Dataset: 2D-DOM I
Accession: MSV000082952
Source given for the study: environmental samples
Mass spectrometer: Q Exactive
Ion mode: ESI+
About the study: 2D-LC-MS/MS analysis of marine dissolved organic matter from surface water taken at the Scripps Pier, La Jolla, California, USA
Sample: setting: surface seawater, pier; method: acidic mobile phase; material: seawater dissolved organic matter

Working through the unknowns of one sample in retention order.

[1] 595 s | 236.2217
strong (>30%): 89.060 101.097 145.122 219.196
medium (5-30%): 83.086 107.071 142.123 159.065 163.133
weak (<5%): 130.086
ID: [M+NH4]+ of C12H26O3, probably 1-[2-(2-butoxyethoxy)ethoxy]butane, CCCCOCCOCCOCCCC. Class: Organooxygen compounds.
Ranked candidates for C12H26O3 [M+NH4]+: 1-[2-(2-butoxyethoxy)ethoxy]butane, CCCCOCCOCCOCCCC, p=0.80; other, p=0.20
Annotated peaks: 219.196 C12H27O3+; 163.133 C8H19O3+; 107.071 C4H11O3+; 101.097 C6H13O+; 83.086 C6H11+

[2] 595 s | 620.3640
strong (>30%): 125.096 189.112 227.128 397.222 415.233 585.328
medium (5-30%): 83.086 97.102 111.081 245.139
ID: Tentative composition C30H54NO12+.
Annotated peaks: 585.328 C30H49O11+; 415.233 C21H35O8+; 397.222 C21H33O7+; 245.139 C12H21O5+; 227.128 C12H19O4+; 189.112 C9H17O4+; 125.096 C8H13O+; 111.081 C7H11O+; 97.102 C7H13+; 83.086 C6H11+

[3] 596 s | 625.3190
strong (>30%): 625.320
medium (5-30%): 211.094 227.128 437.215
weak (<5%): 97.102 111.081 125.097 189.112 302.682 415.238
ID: Tentative composition C30H50NaO12+.
Annotated peaks: 625.320 precursor; 437.215 C21H34NaO8+; 227.128 C12H19O4+; 211.094 C9H16NaO4+; 189.112 C9H17O4+; 125.097 C8H13O+; 111.081 C7H11O+; 97.102 C7H13+

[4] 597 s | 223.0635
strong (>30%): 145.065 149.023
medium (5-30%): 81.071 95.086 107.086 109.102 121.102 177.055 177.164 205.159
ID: Fragments with one fitting formula: 145.065 C10H9O+, 107.086 C8H11+, 95.086 C7H11+.

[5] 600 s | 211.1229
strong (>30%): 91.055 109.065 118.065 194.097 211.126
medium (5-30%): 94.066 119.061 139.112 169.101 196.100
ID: Mass differences fit NH3 to 194.097. Fragments with one fitting formula: 119.061 C7H7N2+, 118.065 C8H8N+, 94.066 C6H8N+, 91.055 C7H7+. Commonly read as 91.055 (benzyl or tropylium), though other structures fit.

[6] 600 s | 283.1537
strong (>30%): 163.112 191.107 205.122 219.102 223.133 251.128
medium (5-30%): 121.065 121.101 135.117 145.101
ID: C15H23O5+; most likely C15H22O5 as [M+H]+. No structure assigned.
Annotated peaks: 251.128 C14H19O4+; 223.133 C13H19O3+; 219.102 C13H15O3+; 205.122 C13H17O2+; 191.107 C12H15O2+; 163.112 C11H15O+; 145.101 C11H13+; 135.117 C10H15+; 121.101 C9H13+; 121.065 C8H9O+

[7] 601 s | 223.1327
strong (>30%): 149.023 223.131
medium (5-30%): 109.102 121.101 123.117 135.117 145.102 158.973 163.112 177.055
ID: Mass differences fit C2H4O2 to 163.112. Fragments with one fitting formula: 163.112 C11H15O+, 145.102 C11H13+, 135.117 C10H15+, 123.117 C9H15+, 121.101 C9H13+, 109.102 C8H13+.

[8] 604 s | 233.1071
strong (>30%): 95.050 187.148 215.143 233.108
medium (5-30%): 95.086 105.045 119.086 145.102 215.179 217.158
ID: The ion is C16H13N2+. This scan alone may not settle the call.

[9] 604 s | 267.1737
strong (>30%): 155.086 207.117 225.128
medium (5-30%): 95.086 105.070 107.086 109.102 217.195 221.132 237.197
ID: Ranked ion formulas (unconfirmed): C19H23O+, score 0.60. If C19H23O+: main product ions: 225.128 C16H17O+, 221.132 C17H17+, 207.117 C16H15+, 155.086 C12H11+, 109.102 C8H13+, 107.086 C8H11+, 105.070 C8H9+, 95.086 C7H11+. Mass differences fit C3H6 to 225.128, C2H6O to 221.132.

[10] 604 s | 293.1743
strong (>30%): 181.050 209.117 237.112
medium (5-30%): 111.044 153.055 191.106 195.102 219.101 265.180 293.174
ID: C17H25O4+; most likely C17H24O4 as [M+H]+. No structure assigned.
Annotated peaks: 293.174 precursor; 265.180 C16H25O3+; 237.112 C13H17O4+; 219.101 C13H15O3+; 209.117 C12H17O3+; 195.102 C11H15O3+; 191.106 C12H15O2+; 181.050 C9H9O4+; 153.055 C8H9O3+; 111.044 C6H7O2+

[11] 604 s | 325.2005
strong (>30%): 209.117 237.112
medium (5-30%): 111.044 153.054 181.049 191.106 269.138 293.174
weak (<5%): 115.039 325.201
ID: C18H29O5+; most likely C18H28O5 as [M+H]+. No structure assigned.
Annotated peaks: 325.201 precursor; 269.138 C14H21O5+; 237.112 C13H17O4+; 209.117 C12H17O3+; 191.106 C12H15O2+; 181.049 C9H9O4+; 153.054 C8H9O3+; 111.044 C6H7O2+

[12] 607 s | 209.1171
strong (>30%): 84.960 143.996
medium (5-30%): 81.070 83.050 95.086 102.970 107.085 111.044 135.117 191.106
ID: The ion is C12H17O3+.

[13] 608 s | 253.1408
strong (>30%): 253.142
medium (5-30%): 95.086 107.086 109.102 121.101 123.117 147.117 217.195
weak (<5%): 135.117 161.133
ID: C12H22NaO4+; most likely C12H22O4 as [M+Na]+. No structure assigned. Another ion of the same compound would help confirm this.
Annotated peaks: 253.142 precursor; 161.133 C12H17+; 147.117 C11H15+; 135.117 C10H15+; 123.117 C9H15+; 121.101 C9H13+; 109.102 C8H13+; 107.086 C8H11+; 95.086 C7H11+

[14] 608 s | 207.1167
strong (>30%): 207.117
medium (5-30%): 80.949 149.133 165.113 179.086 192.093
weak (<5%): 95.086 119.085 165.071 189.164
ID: Tentative composition C16H15+.
Annotated peaks: 207.117 precursor; 192.093 C15H12+•; 179.086 C14H11+; 165.071 C13H9+; 119.085 C9H11+

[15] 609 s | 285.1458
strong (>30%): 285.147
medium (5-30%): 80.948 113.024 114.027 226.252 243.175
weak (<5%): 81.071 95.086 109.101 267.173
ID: The ion is C16H22NaO3+. Another ion of the same compound would help confirm this.

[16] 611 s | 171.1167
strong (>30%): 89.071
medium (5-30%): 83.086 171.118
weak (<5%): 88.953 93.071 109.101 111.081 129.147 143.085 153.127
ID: Tentative composition C13H15+. May be an in-source fragment.

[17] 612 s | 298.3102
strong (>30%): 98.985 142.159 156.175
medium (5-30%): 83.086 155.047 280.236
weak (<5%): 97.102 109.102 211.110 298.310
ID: C19H40NO+; most likely C19H39NO as [M+H]+. No structure assigned.
Annotated peaks: 298.310 precursor; 156.175 C10H22N+; 142.159 C9H20N+; 83.086 C6H11+

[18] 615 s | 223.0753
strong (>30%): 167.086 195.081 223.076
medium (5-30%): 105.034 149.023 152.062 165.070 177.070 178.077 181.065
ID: C15H11O2+; most likely C15H10O2 as [M+H]+. No structure assigned.
Ranked candidates for C15H10O2 [M+H]+: benzalcoumaranone, O=C1Oc2ccccc2C1=Cc1ccccc1, p=0.26; 3-(phenylmethylene)-1-isobenzofuranone, O=C1OC(=Cc2ccccc2)c2ccccc21, p=0.07; 3-Phenylcoumarin, O=c1oc2ccccc2cc1-c1ccccc1, p=0.06; 4-phenylisochromen-1-one, O=c1occ(-c2ccccc2)c2ccccc12, p=0.03; other, p=0.58
Annotated peaks: 223.076 precursor; 195.081 C14H11O+; 181.065 C13H9O+; 177.070 C14H9+; 167.086 C13H11+; 165.070 C13H9+; 105.034 C7H5O+

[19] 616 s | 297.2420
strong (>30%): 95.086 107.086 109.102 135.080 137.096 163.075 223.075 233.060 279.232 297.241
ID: Mass differences fit H2O to 279.232. Fragments with one fitting formula: 137.096 C9H13O+, 109.102 C8H13+, 107.086 C8H11+, 95.086 C7H11+.

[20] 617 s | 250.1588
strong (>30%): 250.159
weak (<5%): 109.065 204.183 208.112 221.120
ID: C18H20N+; most likely C18H19N as [M+H]+. No structure assigned.
Ranked candidates for C18H19N [M+H]+: 3-ethyl-2-propylbenzo[h]quinoline, CCCc1nc2c(ccc3ccccc32)cc1CC, p=0.44; 7-ethyl-8,9,10,11-tetrahydrobenzo[c]carbazole, CCn1c2c(c3c4ccccc4ccc31)CCCC2, p=0.08; 11-ethyl-7,8,9,10-tetrahydrobenzo[a]carbazole, CCn1c2c(c3ccc4ccccc4c31)CCCC2, p=0.06; other, p=0.42
Annotated peaks: 250.159 precursor; 221.120 C16H15N+•; 208.112 C15H14N+

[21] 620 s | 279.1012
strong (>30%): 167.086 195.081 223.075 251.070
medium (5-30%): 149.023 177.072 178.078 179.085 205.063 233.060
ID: C18H15O3+; most likely C18H14O3 as [M+H]+. No structure assigned.
Ranked candidates: 2-ethoxy-3-phenylnaphthalene-1,4-dione, CCOC1=C(c2ccccc2)C(=O)c2ccccc2C1=O as [M+H]+, p=0.49; 2-ethoxy-6-phenylnaphthalene-1,4-dione, CCOC1=CC(=O)c2cc(-c3ccccc3)ccc2C1=O as [M+H]+, p=0.07; ethyl 2-[3-(2-hydroxyphenyl)prop-2-enoyl]benzoate, CCOC(=O)c1ccccc1C(=O)C=Cc1ccccc1O as [M+H-H2O]+, p=0.04; CCOC1=C(c2ccccc2)C(=O)C(=O)c2ccccc21 as [M+H]+ (in silico), p=0.03; other, p=0.37
Annotated peaks: 251.070 C16H11O3+; 233.060 C16H9O2+; 223.075 C15H11O2+; 195.081 C14H11O+; 179.085 C14H11+; 167.086 C13H11+; 149.023 C8H5O3+

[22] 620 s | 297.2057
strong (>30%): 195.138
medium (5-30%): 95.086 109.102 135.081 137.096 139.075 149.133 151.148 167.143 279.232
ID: Tentative composition C17H29O4+.
Annotated peaks: 195.138 C12H19O2+; 167.143 C11H19O+; 151.148 C11H19+; 149.133 C11H17+; 139.075 C8H11O2+; 137.096 C9H13O+; 135.081 C9H11O+; 109.102 C8H13+; 95.086 C7H11+

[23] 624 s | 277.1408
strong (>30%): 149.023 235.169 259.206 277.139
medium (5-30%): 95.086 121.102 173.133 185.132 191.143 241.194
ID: Fragments with one fitting formula: 121.102 C9H13+, 95.086 C7H11+.

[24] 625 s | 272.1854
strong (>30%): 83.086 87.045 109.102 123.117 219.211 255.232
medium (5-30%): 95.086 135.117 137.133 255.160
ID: C14H26NO4+; most likely C14H22O4 as [M+NH4]+. No structure assigned.
Ranked candidates for C14H22O4 [M+NH4]+: 6-(2-methylprop-2-enoyloxy)hexyl 2-methylprop-2-enoate, C=C(C)C(=O)OCCCCCCOC(=O)C(=C)C, p=0.25; 6-but-2-enoyloxyhexyl but-2-enoate, CC=CC(=O)OCCCCCCOC(=O)C=CC, p=0.04; other, p=0.71
Annotated peaks: 255.160 C14H23O4+; 137.133 C10H17+; 135.117 C10H15+; 123.117 C9H15+; 109.102 C8H13+; 95.086 C7H11+; 87.045 C4H7O2+; 83.086 C6H11+

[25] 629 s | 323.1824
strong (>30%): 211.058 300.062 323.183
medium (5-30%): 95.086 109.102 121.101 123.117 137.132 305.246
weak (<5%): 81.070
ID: C16H28NaO5+; most likely C16H28O5 as [M+Na]+. No structure assigned. Another ion of the same compound would help confirm this.
Annotated peaks: 323.183 precursor; 211.058 C8H12NaO5+; 137.132 C10H17+; 123.117 C9H15+; 121.101 C9H13+; 109.102 C8H13+; 95.086 C7H11+; 81.070 C6H9+

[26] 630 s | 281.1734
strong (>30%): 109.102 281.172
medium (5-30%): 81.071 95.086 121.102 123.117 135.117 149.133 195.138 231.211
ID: C14H26NaO4+; most likely C14H26O4 as [M+Na]+. No structure assigned.
Annotated peaks: 281.172 precursor; 195.138 C12H19O2+; 149.133 C11H17+; 135.117 C10H15+; 123.117 C9H15+; 121.102 C9H13+; 109.102 C8H13+; 95.086 C7H11+; 81.071 C6H9+

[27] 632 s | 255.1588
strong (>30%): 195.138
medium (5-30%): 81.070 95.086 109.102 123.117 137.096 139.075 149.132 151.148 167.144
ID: C14H23O4+; most likely C14H22O4 as [M+H]+. No structure assigned.
Annotated peaks: 195.138 C12H19O2+; 167.144 C11H19O+; 151.148 C11H19+; 149.132 C11H17+; 139.075 C8H11O2+; 137.096 C9H13O+; 123.117 C9H15+; 109.102 C8H13+; 95.086 C7H11+; 81.070 C6H9+

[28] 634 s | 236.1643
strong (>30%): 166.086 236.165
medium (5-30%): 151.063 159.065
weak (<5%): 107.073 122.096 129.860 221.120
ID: Tentatively Padimate A, CCCCCOC(=O)c1ccc(N(C)C)cc1 (C14H21NO2, [M+H]+). Class: Benzene and substituted derivatives.
Ranked candidates for C14H21NO2 [M+H]+: Padimate A, CCCCCOC(=O)c1ccc(N(C)C)cc1, p=0.78; 3-methylbutyl 3-(dimethylamino)benzoate, CC(C)CCOC(=O)c1cccc(N(C)C)c1, p=0.04; other, p=0.18
Annotated peaks: 236.165 precursor; 166.086 C9H12NO2+; 151.063 C8H9NO2+•

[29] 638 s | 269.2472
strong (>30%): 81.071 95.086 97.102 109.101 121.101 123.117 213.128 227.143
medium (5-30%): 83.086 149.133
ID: The ion is C17H33O2+.
Annotated peaks: 123.117 C9H15+; 121.101 C9H13+; 109.101 C8H13+; 97.102 C7H13+; 95.086 C7H11+; 83.086 C6H11+; 81.071 C6H9+

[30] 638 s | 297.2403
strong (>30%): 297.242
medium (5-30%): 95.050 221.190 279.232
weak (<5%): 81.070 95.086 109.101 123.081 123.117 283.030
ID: Tentative composition C16H34NaO3+. Another ion of the same compound would help confirm this.

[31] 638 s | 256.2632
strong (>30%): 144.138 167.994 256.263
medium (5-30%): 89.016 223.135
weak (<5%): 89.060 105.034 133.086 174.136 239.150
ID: The ion is C16H34NO+. This scan alone may not settle the call.

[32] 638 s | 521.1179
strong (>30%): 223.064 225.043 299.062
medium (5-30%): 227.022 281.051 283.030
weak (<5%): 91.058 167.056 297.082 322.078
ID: Reads as siloxane background ion.

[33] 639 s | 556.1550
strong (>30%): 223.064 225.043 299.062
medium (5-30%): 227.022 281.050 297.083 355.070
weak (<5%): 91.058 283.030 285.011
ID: Reads as siloxane background ion.

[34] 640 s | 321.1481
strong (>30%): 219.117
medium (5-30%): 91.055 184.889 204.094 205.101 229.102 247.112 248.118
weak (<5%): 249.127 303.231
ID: Tentative composition C21H21O3+.
Annotated peaks: 249.127 C18H17O+; 247.112 C18H15O+; 229.102 C18H13+; 219.117 C17H15+; 205.101 C16H13+; 204.094 C16H12+•; 91.055 C7H7+
